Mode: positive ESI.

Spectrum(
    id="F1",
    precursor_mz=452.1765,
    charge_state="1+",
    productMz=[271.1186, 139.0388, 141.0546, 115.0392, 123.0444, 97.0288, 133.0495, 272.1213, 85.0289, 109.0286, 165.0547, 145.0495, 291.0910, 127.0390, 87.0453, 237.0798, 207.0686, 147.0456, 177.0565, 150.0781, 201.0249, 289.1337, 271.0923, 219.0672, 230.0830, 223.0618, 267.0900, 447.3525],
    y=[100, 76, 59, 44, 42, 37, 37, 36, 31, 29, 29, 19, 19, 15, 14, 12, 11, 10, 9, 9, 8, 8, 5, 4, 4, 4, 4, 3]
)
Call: [M+NH4]+ of C18H26O12; a weak lead is COc1cc(OC2OC(COC3OCC(O)(CO)C3O)C(O)C(O)C2O)ccc1O or something close to it. Estimated probability 0.51. Retention 35 s.
Peak assignments: 85.0289 C4H5O2+ | 97.0288 C5H5O2+ | 109.0286 C6H5O2+ | 115.0392 C5H7O3+ | 123.0444 C7H7O2+ | 127.0390 C6H7O3+ | 133.0495 C5H9O4+ | 139.0388 C7H7O3+ | 141.0546 C7H9O3+ | 145.0495 C6H9O4+ | 165.0547 C9H9O3+ | 201.0249 C4H9O9+ | 207.0686 C14H9NO+• | 271.1186 C13H19O6+

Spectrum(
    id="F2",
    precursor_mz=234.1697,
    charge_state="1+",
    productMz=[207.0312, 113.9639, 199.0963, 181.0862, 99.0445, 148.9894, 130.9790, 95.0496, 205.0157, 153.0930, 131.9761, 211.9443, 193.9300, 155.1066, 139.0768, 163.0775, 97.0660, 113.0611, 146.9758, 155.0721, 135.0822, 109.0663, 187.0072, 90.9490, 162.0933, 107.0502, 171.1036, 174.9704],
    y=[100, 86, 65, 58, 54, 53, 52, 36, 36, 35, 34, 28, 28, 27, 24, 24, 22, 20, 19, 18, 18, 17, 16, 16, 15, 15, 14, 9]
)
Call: Best ion formula, uncertain: C11H24NO4+. A better scan would help confirm this. Much of the strong signal is not assigned to this ion. Retention 39 s.

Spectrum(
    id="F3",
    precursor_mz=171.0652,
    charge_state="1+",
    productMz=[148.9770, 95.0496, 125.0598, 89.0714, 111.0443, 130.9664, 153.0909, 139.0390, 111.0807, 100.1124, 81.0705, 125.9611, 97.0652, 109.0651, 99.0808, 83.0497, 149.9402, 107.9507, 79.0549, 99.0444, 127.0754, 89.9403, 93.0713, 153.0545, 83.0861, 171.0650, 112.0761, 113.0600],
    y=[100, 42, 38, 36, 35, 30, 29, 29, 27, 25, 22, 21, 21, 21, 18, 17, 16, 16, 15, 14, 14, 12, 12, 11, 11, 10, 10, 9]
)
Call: Likely formula C8H10O4 ([M+H]+, ion C8H11O4+). Estimated probability 0.83. Retention 38 s.
Peak assignments: 79.0549 C6H7+ loss of C2H4O4 | 81.0705 C6H9+ loss of C2H2O4 | 83.0497 C5H7O+ loss of C3H4O3 | 83.0861 C6H11+ loss of C2O4 | 95.0496 C6H7O+ loss of C2H4O3 | 97.0652 C6H9O+ loss of C2H2O3 | 99.0444 C5H7O2+ loss of C3H4O2 | 99.0808 C6H11O+ loss of C2O3 | 109.0651 C7H9O+ loss of CH2O3 | 111.0443 C6H7O2+ loss of C2H4O2 | 113.0600 C6H9O2+ loss of C2H2O2 | 125.0598 C7H9O2+ loss of CH2O2 | 127.0754 C7H11O2+ loss of CO2 | 139.0390 C7H7O3+ loss of CH4O | 153.0545 C8H9O3+ loss of H2O | 171.0650 precursor

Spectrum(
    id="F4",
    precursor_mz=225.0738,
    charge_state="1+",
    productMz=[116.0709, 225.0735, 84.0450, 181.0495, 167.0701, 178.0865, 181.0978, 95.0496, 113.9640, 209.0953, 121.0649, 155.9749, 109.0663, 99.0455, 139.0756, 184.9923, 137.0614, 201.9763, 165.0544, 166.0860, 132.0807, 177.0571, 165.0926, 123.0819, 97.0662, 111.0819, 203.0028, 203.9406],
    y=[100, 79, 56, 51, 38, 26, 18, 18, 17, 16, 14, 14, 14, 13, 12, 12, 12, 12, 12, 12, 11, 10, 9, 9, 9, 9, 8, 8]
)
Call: Small ions: 139.0756 C8H11O2+, 132.0807 C9H10N+, 116.0709 C5H10NO2+, 95.0496 C6H7O+, 84.0450 C4H6NO+. Retention 37 s.

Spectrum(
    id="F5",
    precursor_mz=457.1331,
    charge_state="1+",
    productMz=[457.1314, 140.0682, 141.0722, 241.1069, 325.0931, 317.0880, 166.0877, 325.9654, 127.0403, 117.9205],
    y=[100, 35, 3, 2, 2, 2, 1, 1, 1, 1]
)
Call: Best ion formula, uncertain: C18H26NaO12+. Another ion of the same compound would help confirm this. Retention 35 s.

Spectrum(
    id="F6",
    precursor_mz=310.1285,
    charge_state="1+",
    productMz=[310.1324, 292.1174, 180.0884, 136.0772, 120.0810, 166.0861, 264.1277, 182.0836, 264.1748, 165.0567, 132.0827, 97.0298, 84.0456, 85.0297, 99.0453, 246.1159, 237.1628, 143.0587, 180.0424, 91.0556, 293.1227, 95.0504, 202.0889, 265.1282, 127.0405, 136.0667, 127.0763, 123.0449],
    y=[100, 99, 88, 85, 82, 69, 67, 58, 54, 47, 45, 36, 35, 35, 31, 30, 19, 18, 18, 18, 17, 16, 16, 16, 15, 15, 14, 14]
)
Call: Neutral losses: H2O to 292.1174. Small ions: 120.0810 C8H10N+. Retention 35 s.

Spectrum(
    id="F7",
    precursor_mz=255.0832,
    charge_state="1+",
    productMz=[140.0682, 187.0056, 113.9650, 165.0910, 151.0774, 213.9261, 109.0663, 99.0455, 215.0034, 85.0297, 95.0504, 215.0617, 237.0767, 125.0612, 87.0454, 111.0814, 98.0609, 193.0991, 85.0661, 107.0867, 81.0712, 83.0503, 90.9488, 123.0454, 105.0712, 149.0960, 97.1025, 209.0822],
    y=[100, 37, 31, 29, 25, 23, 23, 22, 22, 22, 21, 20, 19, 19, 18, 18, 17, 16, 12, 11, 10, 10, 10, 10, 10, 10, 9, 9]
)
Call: No confident match or formula. Retention 38 s.

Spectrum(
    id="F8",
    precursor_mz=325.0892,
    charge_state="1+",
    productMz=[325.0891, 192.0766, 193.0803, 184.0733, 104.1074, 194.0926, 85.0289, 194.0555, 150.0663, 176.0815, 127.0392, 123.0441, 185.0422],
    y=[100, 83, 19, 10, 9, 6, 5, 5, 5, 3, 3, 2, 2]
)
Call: Best ion formula, uncertain: C13H18NaO8+. Estimated probability 0.85. Retention 33 s.
Peak assignments: 85.0289 C4H5O2+ | 184.0733 C9H12O4+• | 325.0891 precursor

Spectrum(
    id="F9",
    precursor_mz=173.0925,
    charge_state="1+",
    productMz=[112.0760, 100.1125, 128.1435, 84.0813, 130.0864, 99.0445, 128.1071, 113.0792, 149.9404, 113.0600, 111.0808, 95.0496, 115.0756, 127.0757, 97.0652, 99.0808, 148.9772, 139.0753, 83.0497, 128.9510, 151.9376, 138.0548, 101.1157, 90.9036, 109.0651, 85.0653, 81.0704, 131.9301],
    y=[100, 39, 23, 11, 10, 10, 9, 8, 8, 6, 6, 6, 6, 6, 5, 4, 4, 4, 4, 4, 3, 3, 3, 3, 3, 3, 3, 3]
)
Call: Likely formula C7H12N2O3 ([M+H]+, ion C7H13N2O3+). Estimated probability 0.85. Retention 32 s.
Peak assignments: 84.0813 C5H10N+ loss of C2H3NO3 | 95.0496 C6H7O+ loss of CH6N2O2 | 97.0652 C6H9O+ loss of CH4N2O2 | 99.0445 C5H7O2+ loss of C2H6N2O | 99.0808 C6H11O+ loss of CH2N2O2 | 112.0760 C6H10NO+ loss of CH3NO2 | 113.0600 C6H9O2+ loss of CH4N2O | 115.0756 C6H11O2+ loss of CH2N2O | 130.0864 C6H12NO2+ loss of HNCO

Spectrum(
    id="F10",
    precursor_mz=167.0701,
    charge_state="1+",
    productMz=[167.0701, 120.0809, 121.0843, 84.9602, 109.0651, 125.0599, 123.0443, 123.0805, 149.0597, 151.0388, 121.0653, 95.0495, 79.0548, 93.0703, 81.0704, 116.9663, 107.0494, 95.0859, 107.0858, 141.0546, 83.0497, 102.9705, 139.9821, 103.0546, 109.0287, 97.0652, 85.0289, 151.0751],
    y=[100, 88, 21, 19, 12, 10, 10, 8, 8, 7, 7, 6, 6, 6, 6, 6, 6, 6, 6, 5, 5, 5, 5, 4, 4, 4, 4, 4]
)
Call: Neutral losses: C2H2O to 125.0599. Small ions: 141.0546 C7H9O3+, 125.0599 C7H9O2+, 123.0443 C7H7O2+, 121.0653 C8H9O+, 109.0651 C7H9O+, 107.0858 C8H11+, 107.0494 C7H7O+, 95.0859 C7H11+, 95.0495 C6H7O+, 93.0703 C7H9+, 83.0497 C5H7O+, 81.0704 C6H9+, 79.0548 C6H7+. Retention 39 s.

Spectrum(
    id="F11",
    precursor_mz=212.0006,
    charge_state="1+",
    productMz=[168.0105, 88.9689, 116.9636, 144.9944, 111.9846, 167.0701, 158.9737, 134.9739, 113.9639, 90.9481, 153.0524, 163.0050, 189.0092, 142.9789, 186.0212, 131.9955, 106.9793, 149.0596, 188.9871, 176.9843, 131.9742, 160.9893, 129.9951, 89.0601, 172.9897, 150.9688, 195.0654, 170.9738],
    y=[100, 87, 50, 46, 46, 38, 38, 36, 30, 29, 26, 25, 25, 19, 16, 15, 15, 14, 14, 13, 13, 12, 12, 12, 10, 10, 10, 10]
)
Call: Likely iron adduct ion: FeC7H10NO3+. Estimated probability 0.93. Retention 33 s.

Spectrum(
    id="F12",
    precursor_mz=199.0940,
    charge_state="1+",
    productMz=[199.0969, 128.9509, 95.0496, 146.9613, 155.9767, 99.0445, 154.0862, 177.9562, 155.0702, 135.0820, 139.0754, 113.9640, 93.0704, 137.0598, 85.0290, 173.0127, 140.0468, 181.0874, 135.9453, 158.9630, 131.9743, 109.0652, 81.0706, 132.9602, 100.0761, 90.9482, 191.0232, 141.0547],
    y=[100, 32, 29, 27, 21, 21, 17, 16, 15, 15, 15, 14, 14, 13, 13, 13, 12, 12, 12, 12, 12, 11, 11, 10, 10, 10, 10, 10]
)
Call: Best ion formula, uncertain: C10H15O4+. Retention 32 s.

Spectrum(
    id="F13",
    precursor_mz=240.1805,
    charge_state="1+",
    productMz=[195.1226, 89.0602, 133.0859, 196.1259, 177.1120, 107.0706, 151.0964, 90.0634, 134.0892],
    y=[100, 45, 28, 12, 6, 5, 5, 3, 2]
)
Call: [M+NH4]+ of C10H22O5, probably 3,6,9,12-Tetraoxatetradecan-1-ol, CCOCCOCCOCCOCCO. Estimated probability 0.73. Retention 39 s.
Peak assignments: 89.0602 C4H9O2+ | 107.0706 C4H11O3+ from *OCCOCCO | 151.0964 C6H15O4+ from *OCCOCCOCCO | 177.1120 C8H17O4+ loss of C2H9NO | 195.1226 C8H19O5+ loss of C2H7N
Candidates for C10H22O5 [M+NH4]+, with the chance of each: 3,6,9,12-Tetraoxatetradecan-1-ol, CCOCCOCCOCCOCCO (0.73) | not listed (0.27)

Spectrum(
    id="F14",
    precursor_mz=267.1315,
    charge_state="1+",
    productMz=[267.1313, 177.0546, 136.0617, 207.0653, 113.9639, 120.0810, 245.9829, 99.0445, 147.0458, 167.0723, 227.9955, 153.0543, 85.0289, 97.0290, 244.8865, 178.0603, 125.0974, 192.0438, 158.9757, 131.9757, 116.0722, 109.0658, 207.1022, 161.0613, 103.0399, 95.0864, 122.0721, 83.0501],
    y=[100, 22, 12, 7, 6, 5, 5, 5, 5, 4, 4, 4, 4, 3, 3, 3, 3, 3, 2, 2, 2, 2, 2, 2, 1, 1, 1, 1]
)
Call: Small ions: 136.0617 C5H6N5+, 99.0445 C5H7O2+, 97.0290 C5H5O2+, 85.0289 C4H5O2+. Retention 33 s.

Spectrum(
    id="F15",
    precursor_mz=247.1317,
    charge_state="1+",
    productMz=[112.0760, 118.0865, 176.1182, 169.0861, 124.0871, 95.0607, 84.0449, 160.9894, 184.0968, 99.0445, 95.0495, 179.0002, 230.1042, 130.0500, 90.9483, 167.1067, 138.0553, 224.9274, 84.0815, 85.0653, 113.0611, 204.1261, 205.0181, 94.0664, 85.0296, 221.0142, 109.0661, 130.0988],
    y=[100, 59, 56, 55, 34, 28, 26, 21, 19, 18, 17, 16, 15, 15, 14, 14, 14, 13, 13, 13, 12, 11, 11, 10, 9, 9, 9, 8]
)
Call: Neutral losses: HNCO to 204.1261, C6H6 to 169.0861. Small ions: 124.0871 C6H10N3+, 112.0760 C6H10NO+, 99.0445 C5H7O2+, 95.0607 C5H7N2+, 95.0495 C6H7O+, 85.0653 C5H9O+, 84.0449 C4H6NO+. Retention 32 s.

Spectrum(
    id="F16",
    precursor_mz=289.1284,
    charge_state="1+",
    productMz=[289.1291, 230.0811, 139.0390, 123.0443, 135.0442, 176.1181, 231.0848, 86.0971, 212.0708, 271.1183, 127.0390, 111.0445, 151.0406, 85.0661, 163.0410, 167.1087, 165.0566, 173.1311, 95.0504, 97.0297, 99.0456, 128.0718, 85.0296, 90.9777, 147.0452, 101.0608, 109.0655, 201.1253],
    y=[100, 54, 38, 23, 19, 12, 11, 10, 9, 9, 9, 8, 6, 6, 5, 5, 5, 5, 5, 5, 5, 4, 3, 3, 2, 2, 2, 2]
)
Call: Likely formula C14H16N4O3 ([M+H]+, ion C14H17N4O3+). Estimated probability 0.75. Retention 38 s.
Peak assignments: 86.0971 C5H12N+ | 109.0655 C7H9O+ | 111.0445 C6H7O2+ | 123.0443 C7H7O2+ | 127.0390 C6H7O3+ | 135.0442 C8H7O2+ | 139.0390 C7H7O3+ | 176.1181 C10H14N3+ | 212.0708 C13H10NO2+ loss of CH7N3O | 230.0811 C13H12NO3+ loss of CH5N3 | 271.1183 C14H15N4O2+ loss of H2O | 289.1291 precursor

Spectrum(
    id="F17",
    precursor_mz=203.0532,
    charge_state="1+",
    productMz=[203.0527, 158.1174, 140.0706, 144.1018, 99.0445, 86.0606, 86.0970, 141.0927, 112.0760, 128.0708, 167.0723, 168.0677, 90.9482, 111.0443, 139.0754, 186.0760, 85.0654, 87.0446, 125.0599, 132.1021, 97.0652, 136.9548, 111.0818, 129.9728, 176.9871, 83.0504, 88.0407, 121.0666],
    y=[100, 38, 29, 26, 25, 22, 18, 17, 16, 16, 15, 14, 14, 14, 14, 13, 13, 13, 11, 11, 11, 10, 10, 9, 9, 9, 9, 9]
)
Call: Best ion formula, uncertain: C7H8N4NaO2+. Another ion of the same compound would help confirm this. Much of the strong signal is not assigned to this ion. Retention 32 s.

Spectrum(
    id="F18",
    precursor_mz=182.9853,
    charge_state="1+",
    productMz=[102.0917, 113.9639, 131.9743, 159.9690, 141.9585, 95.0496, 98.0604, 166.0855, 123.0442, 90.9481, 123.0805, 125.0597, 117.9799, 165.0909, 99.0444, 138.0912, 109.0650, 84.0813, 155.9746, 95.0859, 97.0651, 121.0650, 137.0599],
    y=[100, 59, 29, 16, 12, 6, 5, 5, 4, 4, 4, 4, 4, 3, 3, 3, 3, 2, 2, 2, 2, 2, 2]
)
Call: Likely iron adduct ion: FeC5H7N2O2+. Estimated probability 0.70. Retention 39 s.

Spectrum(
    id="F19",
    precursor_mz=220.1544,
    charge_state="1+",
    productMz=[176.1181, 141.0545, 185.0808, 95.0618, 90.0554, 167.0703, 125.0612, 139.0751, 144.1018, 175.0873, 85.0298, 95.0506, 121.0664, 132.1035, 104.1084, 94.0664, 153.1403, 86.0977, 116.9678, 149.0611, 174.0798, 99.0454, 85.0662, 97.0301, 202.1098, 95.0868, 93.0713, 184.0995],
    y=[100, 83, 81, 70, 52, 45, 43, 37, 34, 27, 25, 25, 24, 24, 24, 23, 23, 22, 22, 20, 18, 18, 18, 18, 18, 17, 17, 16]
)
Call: The ion is C10H22NO4+. Another ion of the same compound would help confirm this. Much of the strong signal is not assigned to this ion. Retention 34 s.

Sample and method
Source given for the study: environmental samples
Instrument: Q Exactive
Sample metadata: extract: 50% ethanol swab; setting: roommates apartment; material: surface swab
Title: MS Human Habitat Group 4
